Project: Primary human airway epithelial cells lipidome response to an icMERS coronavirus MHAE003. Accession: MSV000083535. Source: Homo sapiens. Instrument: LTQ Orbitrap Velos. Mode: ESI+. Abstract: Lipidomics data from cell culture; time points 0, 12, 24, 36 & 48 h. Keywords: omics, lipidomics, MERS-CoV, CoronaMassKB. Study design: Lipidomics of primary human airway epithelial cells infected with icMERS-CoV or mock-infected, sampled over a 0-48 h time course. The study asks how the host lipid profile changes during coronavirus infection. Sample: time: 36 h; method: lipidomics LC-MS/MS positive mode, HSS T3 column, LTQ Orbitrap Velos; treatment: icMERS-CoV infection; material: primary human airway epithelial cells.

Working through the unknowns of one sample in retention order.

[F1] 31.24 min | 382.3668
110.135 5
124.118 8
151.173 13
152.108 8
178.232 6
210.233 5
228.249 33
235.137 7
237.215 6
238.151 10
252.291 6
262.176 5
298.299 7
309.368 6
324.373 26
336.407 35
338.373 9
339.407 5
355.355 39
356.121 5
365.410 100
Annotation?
Ion formula probably C24H48NO2+. This scan alone may not settle the call. Much of the strong signal is not assigned to this ion.

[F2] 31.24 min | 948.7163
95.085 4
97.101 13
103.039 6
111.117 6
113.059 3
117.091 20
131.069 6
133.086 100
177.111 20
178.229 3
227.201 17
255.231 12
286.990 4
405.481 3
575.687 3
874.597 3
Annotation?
[M+NH4]+ of C48H98O16; a weak lead is CCCCCCCCCCCCCCCCCCOCCOCCOCCOCCOCCOCCOCCOCCOCCOCCOCCOCCOCCOCCOCCO or something close to it. Likely class: Organooxygen compounds.
Candidates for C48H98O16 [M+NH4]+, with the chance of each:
- CCCCCCCCCCCCCCCCCCOCCOCCOCCOCCOCCOCCOCCOCCOCCOCCOCCOCCOCCOCCOCCO (0.58)
- other (0.42)
Peaks:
- 95.085 = C7H11+
- 97.101 = C7H13+
- 103.039 = C4H7O3+
- 111.117 = C8H15+
- 117.091 = C6H13O2+
- 131.069 = C6H11O3+
- 133.086 = C6H13O3+
- 177.111 = C8H17O4+
- 227.201 = C14H27O2+
- 255.231 = C16H31O2+

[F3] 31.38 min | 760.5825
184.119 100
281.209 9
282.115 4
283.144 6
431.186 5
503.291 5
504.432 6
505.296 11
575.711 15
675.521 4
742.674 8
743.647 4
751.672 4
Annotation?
Ion formula probably C42H83NO8P+. This scan alone may not settle the call. Much of the strong signal is not assigned to this ion.

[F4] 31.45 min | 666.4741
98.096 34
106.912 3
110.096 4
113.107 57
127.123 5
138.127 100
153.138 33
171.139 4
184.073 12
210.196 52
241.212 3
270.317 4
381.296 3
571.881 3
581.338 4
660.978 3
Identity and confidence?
Small ions: 153.138 C9H17N2+, 138.127 C9H16N+, 113.107 C6H13N2+, 98.096 C6H12N+.

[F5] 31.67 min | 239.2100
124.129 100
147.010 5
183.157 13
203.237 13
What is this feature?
Ion formula probably C14H27N2O+. This scan alone may not settle the call. Much of the strong signal is not assigned to this ion.

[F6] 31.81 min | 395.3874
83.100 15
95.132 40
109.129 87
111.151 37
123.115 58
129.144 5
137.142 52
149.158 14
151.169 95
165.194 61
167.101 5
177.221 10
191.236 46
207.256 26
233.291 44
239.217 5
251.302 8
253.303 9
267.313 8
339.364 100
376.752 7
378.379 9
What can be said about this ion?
Composition C26H51O2+; not identified further. This scan alone may not settle the call. Much of the strong signal is not assigned to this ion.

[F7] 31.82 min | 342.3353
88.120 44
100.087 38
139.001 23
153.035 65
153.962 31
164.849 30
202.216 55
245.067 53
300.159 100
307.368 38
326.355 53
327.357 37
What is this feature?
Ion formula probably C21H44NO2+. This scan alone may not settle the call. Much of the strong signal is not assigned to this ion.

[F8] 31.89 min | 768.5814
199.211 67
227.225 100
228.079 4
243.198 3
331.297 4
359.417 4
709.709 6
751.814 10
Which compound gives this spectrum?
Ion formula probably C40H82NO12+. This scan alone may not settle the call.

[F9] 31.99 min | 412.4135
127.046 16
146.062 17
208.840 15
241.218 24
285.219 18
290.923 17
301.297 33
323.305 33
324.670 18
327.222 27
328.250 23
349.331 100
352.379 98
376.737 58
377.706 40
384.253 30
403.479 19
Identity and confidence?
Ion formula probably C26H54NO2+.

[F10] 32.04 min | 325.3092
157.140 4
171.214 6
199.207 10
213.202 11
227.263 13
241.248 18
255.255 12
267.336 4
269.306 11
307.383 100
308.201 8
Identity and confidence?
Composition C21H41O2+; not identified further. This scan alone may not settle the call. Much of the strong signal is not assigned to this ion.

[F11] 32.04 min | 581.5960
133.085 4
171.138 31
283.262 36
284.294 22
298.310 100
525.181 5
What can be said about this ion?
Formula candidates: C37H77N2O2+ (score 0.32, explains 65%).

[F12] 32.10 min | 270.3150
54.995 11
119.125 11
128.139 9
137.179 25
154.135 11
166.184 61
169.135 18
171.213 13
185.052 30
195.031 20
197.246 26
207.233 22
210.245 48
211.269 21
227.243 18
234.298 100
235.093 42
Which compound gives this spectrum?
Composition C18H40N+; not identified further. Much of the strong signal is not assigned to this ion.

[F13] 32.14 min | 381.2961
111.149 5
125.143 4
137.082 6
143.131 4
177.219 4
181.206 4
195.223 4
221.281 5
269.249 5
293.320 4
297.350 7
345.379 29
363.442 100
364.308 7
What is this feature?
Ion formula probably C21H42NaO4+. This scan alone may not settle the call.

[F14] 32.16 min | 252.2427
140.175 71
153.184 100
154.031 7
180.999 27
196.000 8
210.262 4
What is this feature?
Composition C15H30N3+; not identified further. This scan alone may not settle the call. Much of the strong signal is not assigned to this ion.

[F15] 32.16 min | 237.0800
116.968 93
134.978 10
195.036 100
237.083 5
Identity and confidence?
Likely calcium adduct ion: CaC8H21O3S+.

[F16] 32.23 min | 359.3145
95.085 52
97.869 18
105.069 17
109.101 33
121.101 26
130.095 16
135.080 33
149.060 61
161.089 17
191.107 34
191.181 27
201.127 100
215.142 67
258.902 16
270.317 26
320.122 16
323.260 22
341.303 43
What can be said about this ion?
Composition C21H43O4+; not identified further. This scan alone may not settle the call.

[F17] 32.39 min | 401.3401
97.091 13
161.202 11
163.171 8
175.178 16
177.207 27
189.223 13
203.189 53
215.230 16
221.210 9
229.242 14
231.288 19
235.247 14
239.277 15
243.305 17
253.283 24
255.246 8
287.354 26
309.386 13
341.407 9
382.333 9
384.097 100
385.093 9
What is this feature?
Ion formula probably C27H45O2+. Much of the strong signal is not assigned to this ion.

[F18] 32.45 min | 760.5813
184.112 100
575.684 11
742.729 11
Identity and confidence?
Likely the lipid PC 34:1 (C42H82NO8P, [M+H]+).
Peaks:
- 184.112 = C13H14N+

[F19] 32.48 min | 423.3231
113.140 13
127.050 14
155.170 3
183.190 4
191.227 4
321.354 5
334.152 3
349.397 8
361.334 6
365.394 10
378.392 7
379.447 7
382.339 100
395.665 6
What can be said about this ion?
Composition C27H44NaO2+; not identified further. This ion alone may not settle the call.

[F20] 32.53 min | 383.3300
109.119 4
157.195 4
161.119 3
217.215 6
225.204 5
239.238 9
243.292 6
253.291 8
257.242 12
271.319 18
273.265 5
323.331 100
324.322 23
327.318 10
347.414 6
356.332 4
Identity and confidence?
Formula candidates: C27H43O+ (score 0.37, explains 28%).

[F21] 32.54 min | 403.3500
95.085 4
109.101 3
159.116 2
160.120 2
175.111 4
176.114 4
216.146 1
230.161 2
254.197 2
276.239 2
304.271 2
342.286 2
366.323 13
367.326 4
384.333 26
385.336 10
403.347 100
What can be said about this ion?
Small ions: 159.116 C12H15+, 109.101 C8H13+, 95.085 C7H11+.

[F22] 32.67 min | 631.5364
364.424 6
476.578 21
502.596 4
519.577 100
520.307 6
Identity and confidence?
Reads as inorganic or metal-containing ion. This scan alone may not settle the call.
